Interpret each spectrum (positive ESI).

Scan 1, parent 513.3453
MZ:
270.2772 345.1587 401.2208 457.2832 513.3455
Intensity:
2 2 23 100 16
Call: Best ion formula, uncertain: C32H50O3P+. Confidence 0.72. Retention time: 1900 s.
Peak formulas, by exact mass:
  401.2208: C24H34O3P+
  457.2832: C28H42O3P+
  513.3455: C32H50O3P+ precursor
Possible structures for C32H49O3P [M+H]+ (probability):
  CC(C)COp1oc2c(C(C)(C)C)cc(C(C)(C)C)cc2c2cc(C(C)(C)C)cc(C(C)(C)C)c2o1 (0.12)
  CCCCOp1oc2c(C(C)(C)C)cc(C(C)(C)C)cc2c2cc(C(C)(C)C)cc(C(C)(C)C)c2o1 (in silico) (0.08)
  CC(C)COp1oc2c(CC(C)C)cc(CC(C)C)cc2c2cc(CC(C)C)cc(CC(C)C)c2o1 (0.04)
  something else (0.76)

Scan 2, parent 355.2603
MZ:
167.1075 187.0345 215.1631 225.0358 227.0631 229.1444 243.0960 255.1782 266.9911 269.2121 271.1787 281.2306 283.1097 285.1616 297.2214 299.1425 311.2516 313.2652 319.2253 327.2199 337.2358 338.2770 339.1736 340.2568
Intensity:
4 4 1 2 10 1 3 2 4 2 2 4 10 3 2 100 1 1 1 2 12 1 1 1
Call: Best ion formula, uncertain: C24H35O2+. A better scan would help confirm this. Some main peaks are unassigned, so the spectrum may be mixed. Retention time: 1901 s.

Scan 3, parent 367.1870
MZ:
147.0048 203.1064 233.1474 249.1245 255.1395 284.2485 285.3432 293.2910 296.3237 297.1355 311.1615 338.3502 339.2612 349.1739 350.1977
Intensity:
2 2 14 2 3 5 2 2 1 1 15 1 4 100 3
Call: Ion formula C23H27O4+; adduct and structure open. A better scan would help confirm this. Retention time: 1873 s.

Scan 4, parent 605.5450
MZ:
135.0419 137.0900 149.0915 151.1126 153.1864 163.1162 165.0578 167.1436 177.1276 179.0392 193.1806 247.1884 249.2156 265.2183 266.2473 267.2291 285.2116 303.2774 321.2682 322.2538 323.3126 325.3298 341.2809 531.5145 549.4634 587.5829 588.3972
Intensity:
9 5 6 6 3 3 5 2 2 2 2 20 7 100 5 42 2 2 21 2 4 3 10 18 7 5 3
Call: Ion formula C39H73O4+; adduct and structure open. A better scan would help confirm this. Retention time: 1871 s.

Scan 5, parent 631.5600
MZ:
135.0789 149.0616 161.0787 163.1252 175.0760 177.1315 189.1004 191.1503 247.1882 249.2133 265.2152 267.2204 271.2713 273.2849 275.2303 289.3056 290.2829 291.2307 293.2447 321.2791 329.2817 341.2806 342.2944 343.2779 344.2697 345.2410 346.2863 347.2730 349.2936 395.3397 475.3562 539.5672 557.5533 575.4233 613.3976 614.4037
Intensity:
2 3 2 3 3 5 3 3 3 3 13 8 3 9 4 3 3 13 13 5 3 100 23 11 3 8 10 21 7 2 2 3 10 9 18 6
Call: Best ion formula, uncertain: C41H75O4+. Retention time: 1886 s.
Peak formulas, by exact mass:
  265.2152: C17H29O2+
  291.2307: C19H31O2+
  293.2447: C19H33O2+
  341.2806: C24H37O+
  345.2410: C22H33O3+

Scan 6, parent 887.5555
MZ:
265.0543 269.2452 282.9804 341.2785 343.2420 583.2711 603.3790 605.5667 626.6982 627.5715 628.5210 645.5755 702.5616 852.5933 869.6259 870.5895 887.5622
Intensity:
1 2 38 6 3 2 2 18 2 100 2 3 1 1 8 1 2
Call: Best ion formula, uncertain: C47H84O13P+. A better scan would help confirm this. Retention time: 1849 s.

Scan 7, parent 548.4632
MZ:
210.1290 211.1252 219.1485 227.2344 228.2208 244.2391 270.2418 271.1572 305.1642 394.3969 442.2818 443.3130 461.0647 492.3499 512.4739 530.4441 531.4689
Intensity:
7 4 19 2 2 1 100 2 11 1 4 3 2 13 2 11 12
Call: Best ion formula, uncertain: C34H62NO4+. A better scan would help confirm this. Confidence 0.73. Retention time: 1829 s.
Peak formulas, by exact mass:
  270.2418: C16H32NO2+

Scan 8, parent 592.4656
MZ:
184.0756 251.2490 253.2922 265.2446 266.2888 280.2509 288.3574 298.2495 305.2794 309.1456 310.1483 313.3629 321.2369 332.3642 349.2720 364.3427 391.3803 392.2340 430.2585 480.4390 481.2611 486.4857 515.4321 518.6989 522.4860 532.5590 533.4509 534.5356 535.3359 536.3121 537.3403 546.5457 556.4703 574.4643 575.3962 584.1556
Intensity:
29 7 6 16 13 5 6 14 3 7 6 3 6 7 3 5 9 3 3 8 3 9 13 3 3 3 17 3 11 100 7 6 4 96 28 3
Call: Best ion formula, uncertain: C32H67NO6P+. Retention time: 1898 s.

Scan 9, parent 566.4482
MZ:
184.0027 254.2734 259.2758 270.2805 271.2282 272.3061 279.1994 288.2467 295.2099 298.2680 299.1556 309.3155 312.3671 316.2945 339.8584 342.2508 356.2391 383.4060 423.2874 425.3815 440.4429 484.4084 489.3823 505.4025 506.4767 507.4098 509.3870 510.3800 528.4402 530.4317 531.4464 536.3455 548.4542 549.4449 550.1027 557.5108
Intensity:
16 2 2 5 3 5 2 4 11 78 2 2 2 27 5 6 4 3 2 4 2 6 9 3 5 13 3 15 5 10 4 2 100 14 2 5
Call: Best ion formula, uncertain: C30H65NO6P+. A better scan would help confirm this. Retention time: 1878 s.

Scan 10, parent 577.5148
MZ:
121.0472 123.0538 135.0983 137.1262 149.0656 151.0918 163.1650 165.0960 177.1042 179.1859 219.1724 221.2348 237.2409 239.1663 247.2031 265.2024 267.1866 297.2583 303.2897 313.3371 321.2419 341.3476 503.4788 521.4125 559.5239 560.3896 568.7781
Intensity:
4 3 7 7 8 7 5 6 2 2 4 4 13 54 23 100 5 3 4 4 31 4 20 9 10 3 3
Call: Ion formula C37H69O4+; adduct and structure open. A better scan would help confirm this. Retention time: 1858 s.

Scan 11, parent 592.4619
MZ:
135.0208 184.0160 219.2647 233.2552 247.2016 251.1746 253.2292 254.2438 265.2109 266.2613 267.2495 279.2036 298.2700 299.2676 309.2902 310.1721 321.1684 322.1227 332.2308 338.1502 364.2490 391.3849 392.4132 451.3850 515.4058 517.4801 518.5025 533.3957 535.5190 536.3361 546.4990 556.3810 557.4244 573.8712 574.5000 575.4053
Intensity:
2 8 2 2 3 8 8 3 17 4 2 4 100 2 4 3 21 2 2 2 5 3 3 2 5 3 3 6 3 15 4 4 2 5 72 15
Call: Ion formula C32H67NO6P+; adduct and structure open. A better scan would help confirm this. Retention time: 1836 s.

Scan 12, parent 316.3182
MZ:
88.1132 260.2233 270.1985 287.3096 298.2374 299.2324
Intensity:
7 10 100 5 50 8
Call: Best ion formula, uncertain: C19H42NO2+. Retention time: 1824 s.

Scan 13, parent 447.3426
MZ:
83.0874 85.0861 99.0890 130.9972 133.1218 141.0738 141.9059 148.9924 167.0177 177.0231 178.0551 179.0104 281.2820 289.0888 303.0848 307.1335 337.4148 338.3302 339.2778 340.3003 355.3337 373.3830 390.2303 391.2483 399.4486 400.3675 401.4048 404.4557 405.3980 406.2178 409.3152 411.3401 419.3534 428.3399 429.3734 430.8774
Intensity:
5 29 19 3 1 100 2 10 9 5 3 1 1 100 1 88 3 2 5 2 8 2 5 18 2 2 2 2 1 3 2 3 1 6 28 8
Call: Best ion formula, uncertain: C28H47O4+. A better scan would help confirm this. Some main peaks are unassigned, so the spectrum may be mixed. Retention time: 1884 s.

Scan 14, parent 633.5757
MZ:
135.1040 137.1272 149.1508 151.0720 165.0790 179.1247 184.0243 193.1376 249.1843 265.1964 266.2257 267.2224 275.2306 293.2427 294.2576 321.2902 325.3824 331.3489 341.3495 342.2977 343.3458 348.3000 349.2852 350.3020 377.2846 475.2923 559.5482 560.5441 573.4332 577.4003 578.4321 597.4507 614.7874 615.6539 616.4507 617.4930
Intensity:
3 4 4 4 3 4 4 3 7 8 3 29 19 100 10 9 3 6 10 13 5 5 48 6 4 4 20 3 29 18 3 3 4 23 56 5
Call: Best ion formula, uncertain: C41H77O4+. A better scan would help confirm this. Retention time: 1883 s.

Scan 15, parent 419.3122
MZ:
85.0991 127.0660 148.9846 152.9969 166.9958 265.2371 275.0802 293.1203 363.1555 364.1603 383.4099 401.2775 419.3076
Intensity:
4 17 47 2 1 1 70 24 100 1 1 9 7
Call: Ion formula C26H43O4+; adduct and structure open. A better scan would help confirm this. Some main peaks are unassigned, so the spectrum may be mixed. Retention time: 1828 s.

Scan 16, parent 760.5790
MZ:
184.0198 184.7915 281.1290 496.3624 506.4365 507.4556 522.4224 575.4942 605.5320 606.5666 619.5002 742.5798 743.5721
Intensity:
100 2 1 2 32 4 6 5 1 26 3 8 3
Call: Best ion formula, uncertain: C42H83NO8P+. A better scan would help confirm this. Retention time: 1899 s.

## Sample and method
Organism or sample type: Homo sapiens
Acquired on: LTQ Orbitrap Velos
Study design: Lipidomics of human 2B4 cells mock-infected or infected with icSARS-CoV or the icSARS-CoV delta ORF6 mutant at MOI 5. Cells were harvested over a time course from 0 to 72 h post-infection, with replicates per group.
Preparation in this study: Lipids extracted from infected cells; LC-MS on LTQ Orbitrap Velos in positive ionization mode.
Run details: dose: MOI 5; treatment: icSARS-CoV delta ORF6 mutant infection; method: lipidomics, positive ionization, LTQ Orbitrap Velos; strain: 2B4; time: 60 h post-infection; material: cells
Study: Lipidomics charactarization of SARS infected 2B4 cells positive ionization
